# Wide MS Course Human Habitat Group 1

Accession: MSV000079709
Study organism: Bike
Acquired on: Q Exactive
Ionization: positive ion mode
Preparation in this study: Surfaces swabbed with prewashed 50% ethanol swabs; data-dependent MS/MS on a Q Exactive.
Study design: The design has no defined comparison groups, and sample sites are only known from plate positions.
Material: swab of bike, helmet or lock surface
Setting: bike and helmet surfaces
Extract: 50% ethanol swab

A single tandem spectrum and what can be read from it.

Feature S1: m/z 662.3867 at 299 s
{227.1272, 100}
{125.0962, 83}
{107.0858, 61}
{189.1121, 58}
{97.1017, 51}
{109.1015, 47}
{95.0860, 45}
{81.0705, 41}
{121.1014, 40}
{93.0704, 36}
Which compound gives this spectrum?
Low-mass fragments fit 121.1014 C9H13+, 109.1015 C8H13+, 107.0858 C8H11+, 97.1017 C7H13+, 95.0860 C7H11+, 93.0704 C7H9+, 81.0705 C6H9+. Tentative formulas, best first: C34H57NNaO10+ (score 0.17, explains 92%). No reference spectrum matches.
